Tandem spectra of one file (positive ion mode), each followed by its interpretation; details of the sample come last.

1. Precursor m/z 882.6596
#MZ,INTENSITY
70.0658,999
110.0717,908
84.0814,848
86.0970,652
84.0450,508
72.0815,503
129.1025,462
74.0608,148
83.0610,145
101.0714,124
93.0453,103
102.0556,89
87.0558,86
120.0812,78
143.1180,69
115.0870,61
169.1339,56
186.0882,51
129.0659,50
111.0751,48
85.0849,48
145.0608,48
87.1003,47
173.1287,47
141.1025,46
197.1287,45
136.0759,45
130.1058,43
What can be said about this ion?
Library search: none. Formula: undetermined. Small ions: 129.1025 C6H13N2O+, 129.0659 C5H9N2O2+, 120.0812 C8H10N+, 115.0870 C5H11N2O+, 110.0717 C5H8N3+, 102.0556 C4H8NO2+, 101.0714 C4H9N2O+, 93.0453 C5H5N2+, 87.0558 C3H7N2O+, 86.0970 C5H12N+, 84.0814 C5H10N+, 84.0450 C4H6NO+, 83.0610 C4H7N2+, 74.0608 C3H8NO+, 72.0815 C4H10N+, 70.0658 C4H8N+. Retention time: 2.3 min.

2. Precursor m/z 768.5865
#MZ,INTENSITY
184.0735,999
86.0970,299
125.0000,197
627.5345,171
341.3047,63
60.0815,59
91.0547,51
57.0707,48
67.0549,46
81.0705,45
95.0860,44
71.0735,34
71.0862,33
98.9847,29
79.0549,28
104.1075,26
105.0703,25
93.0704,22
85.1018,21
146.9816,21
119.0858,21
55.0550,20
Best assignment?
Best ion formula, uncertain: C44H83NO7P+. Likely class: Glycerophospholipids. Retention time: 4.2 min.
Peak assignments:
- 57.0707 C4H9+
- 60.0815 C3H10N+
- 67.0549 C5H7+
- 81.0705 C6H9+
- 86.0970 C5H12N+
- 91.0547 C7H7+
- 95.0860 C7H11+
- 125.0000 C2H6O4P+
- 184.0735 C5H15NO4P+
- 627.5345 C41H71O4+

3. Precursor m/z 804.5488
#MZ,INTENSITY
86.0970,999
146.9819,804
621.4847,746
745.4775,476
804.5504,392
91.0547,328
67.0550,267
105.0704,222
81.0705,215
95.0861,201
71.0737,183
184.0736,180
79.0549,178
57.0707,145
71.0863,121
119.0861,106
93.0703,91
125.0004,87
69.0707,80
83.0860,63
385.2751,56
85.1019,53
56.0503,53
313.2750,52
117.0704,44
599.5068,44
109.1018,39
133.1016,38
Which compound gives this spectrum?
Tentatively the lipid PC 36:4 (C44H80NO8P, [M+Na]+). Retention time: 4.3 min.
Peak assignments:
- 56.0503 C3H6N+
- 57.0707 C4H9+
- 67.0550 C5H7+
- 69.0707 C5H9+
- 71.0863 C5H11+
- 79.0549 C6H7+
- 81.0705 C6H9+
- 83.0860 C6H11+
- 85.1019 C6H13+
- 86.0970 C5H12N+
- 91.0547 C7H7+
- 93.0703 C7H9+
- 95.0861 C7H11+
- 105.0704 C8H9+
- 117.0704 C9H9+
- 119.0861 C9H11+
- 146.9819 C2H5NaO4P+
- 313.2750 C19H37O3+
- 385.2751 C25H37O3+
- 599.5068 C39H67O4+
- 745.4775 C41H71NaO8P+ (loss of C3H9N)
- 804.5504 C44H80NNaO8P+ (precursor)

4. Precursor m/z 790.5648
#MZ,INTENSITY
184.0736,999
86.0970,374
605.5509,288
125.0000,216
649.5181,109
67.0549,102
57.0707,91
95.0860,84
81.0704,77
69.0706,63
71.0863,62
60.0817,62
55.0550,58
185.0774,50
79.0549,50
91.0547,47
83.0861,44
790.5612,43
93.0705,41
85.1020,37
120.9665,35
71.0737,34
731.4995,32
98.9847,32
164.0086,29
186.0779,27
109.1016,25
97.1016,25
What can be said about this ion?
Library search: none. Formula: undetermined. Small ions: 95.0860 C7H11+, 86.0970 C5H12N+, 81.0704 C6H9+, 71.0863 C5H11+, 69.0706 C5H9+, 67.0549 C5H7+, 60.0817 C3H10N+, 57.0707 C4H9+, 55.0550 C4H7+. Retention time: 4.4 min.

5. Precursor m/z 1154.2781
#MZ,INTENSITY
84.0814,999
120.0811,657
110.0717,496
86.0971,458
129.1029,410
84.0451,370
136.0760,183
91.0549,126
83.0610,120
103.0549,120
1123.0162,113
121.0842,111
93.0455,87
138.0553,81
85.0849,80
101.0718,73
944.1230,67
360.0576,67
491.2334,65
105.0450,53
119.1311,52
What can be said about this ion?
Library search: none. Formula: undetermined. Small ions: 138.0553 C7H8NO2+, 136.0760 C8H10NO+, 129.1029 C6H13N2O+, 120.0811 C8H10N+, 110.0717 C5H8N3+, 105.0450 C6H5N2+, 103.0549 C8H7+, 101.0718 C4H9N2O+, 93.0455 C5H5N2+, 91.0549 C7H7+, 86.0971 C5H12N+, 84.0814 C5H10N+, 84.0451 C4H6NO+, 83.0610 C4H7N2+. Retention time: 6.0 min.

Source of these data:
MS platform: Q Exactive Plus
Study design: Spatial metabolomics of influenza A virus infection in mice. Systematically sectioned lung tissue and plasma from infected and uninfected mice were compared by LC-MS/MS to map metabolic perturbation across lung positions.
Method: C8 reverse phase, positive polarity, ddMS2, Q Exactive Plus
Run type: pooled QC
Dataset: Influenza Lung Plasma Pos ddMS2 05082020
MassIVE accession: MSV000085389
